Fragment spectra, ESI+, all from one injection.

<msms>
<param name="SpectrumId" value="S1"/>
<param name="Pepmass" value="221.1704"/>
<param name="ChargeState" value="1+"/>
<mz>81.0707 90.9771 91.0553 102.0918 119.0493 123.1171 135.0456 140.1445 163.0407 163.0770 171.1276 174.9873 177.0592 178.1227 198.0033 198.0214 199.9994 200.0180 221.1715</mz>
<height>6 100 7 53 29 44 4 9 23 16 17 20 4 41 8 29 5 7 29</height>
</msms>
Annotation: By mass alone: 102.0918 C5H12NO+. Formula: undetermined. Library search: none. tR 1.6 min.

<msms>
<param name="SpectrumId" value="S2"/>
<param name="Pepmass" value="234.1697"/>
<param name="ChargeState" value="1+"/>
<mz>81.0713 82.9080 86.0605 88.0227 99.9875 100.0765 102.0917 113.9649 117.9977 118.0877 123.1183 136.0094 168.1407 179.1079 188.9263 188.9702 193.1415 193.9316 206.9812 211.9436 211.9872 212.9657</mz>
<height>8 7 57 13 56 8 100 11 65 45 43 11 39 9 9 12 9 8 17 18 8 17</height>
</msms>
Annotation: Ion formula C11H24NO4+; adduct and structure open. Some main peaks are unassigned, so the spectrum may be mixed. tR 1.9 min.

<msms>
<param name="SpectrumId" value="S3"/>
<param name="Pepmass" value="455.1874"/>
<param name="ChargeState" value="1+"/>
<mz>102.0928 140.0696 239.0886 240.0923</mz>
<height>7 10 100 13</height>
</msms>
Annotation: Likely Lactone G (AA-DEG), O=C1CCCCC(=O)OCCOCCO1 (C10H16O5, [2M+Na]+). Another ion of the same compound would help confirm this. (p = 0.78). tR 2.4 min.
Peak assignments: 239.0886 = C10H16NaO5+

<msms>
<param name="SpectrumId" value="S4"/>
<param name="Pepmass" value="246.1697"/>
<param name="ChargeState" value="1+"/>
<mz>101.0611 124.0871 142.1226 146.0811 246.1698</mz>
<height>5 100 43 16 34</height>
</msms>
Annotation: By mass alone: 146.0811 C6H12NO3+, 124.0871 C6H10N3+. Formula: undetermined. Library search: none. tR 2.4 min.

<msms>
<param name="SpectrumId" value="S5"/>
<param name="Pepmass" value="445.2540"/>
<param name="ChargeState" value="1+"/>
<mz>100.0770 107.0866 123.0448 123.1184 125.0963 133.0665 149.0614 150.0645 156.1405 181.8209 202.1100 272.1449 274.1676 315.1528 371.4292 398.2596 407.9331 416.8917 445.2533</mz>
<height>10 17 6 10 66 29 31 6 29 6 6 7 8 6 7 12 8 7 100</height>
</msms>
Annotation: By mass alone: 125.0963 C8H13O+, 123.0448 C7H7O2+. Formula: undetermined. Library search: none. tR 3.4 min.

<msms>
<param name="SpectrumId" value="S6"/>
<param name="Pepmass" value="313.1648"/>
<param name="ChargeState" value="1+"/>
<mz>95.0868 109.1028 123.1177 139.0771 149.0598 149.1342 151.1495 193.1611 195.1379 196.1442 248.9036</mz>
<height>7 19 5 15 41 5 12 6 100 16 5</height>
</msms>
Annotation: C16H25O6+; most likely C16H24O6 as [M+H]+. No structure assigned. (p = 0.82). tR 4.4 min.
Peak assignments: 123.1177 = C9H15+; 149.0598 = C9H9O2+; 195.1379 = C12H19O2+
Structure candidates for C16H24O6 [M+H]+, most likely first: 2-[2-[2-(2-methoxyethoxy)ethoxy]ethoxy]ethyl benzoate, COCCOCCOCCOCCOC(=O)c1ccccc1 30%; not listed 70%

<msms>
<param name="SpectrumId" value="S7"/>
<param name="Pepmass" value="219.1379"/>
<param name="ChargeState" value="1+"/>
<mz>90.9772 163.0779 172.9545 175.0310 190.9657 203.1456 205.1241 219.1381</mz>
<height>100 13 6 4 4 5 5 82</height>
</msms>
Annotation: Best ion formula, uncertain: C14H19O2+. The call may need more than this one scan. tR 4.5 min.

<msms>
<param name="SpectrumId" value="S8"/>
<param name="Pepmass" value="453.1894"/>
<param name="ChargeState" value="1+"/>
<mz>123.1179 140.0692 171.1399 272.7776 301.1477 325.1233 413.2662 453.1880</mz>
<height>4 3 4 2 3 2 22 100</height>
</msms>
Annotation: Best ion formula, uncertain: C24H30NaO7+. Another ion of the same compound would help confirm this. tR 4.6 min.

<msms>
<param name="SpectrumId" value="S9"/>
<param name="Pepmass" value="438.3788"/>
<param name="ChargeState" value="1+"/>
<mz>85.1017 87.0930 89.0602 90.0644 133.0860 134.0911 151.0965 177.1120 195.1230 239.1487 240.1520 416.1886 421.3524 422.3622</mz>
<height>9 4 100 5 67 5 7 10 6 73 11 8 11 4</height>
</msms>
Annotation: C23H52NO6+; most likely C23H48O6 as [M+NH4]+. No structure assigned. Likely class: Organooxygen compounds. (p = 0.88). tR 5.7 min.
Peak assignments: 85.1017 = C6H13+; 151.0965 = C6H15O4+; 195.1230 = C8H19O5+; 239.1487 = C10H23O6+; 421.3524 = C23H49O6+ (loss of NH3)
Structure candidates for C23H48O6 [M+NH4]+, most likely first: 2-[2-[2-[2-(2-tridecoxyethoxy)ethoxy]ethoxy]ethoxy]ethanol, CCCCCCCCCCCCCOCCOCCOCCOCCOCCO 13%; CCCCCCCCCCCC(C)OCCOCCOCCOCCOCCO (in silico) 8%; CCCCCCCC(CCCCC)OCCOCCOCCOCCOCCO 3%; not listed 76%

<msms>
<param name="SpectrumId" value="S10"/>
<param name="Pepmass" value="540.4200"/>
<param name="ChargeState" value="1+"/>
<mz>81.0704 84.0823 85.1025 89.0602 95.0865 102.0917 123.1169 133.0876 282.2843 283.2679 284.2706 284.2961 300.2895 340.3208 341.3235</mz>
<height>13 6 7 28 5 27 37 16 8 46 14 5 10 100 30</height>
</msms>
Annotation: By mass alone: 123.1169 C9H15+, 102.0917 C5H12NO+, 89.0602 C4H9O2+, 81.0704 C6H9+. Often a marker: 89.0602 (polyethylene glycol unit); isomers are possible. Formula: undetermined. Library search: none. tR 5.7 min.

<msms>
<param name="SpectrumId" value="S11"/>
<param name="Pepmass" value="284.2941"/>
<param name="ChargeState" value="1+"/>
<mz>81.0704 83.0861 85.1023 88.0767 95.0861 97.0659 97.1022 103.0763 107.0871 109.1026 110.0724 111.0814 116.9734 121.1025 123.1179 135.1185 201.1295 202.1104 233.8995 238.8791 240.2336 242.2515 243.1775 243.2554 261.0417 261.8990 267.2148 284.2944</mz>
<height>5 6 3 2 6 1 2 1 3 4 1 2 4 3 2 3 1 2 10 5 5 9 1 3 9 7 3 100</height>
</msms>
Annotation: C18H38NO+; most likely C18H37NO as [M+H]+. No structure assigned. tR 5.8 min.

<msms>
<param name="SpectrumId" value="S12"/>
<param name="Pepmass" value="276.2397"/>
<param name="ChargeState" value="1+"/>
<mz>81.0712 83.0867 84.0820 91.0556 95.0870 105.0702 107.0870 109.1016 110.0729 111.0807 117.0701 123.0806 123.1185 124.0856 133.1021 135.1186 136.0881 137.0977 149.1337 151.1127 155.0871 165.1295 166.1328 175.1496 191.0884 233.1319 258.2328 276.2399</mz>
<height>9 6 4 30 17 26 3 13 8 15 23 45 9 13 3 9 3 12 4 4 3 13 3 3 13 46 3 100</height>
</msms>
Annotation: By mass alone: 109.1016 C8H13+. Formula: undetermined. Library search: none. tR 5.9 min.

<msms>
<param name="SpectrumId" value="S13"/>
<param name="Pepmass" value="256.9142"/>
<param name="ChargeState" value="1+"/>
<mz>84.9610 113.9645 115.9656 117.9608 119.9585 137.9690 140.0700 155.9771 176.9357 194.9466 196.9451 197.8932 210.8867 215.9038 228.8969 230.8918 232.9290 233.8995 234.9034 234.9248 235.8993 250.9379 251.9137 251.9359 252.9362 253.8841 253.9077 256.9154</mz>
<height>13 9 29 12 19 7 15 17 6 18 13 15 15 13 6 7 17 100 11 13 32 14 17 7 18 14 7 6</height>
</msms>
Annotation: Likely inorganic or metal-containing ion. (p = 0.80). tR 7.8 min.

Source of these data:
Sample origin: Homo sapiens
Acquired on: Q Exactive
Preparation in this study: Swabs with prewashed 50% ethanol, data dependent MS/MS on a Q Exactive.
Sample metadata: material: skin or object surface swab; extract: 50% ethanol swab
Study: MS Group 4 Person 4.1 through 4.4
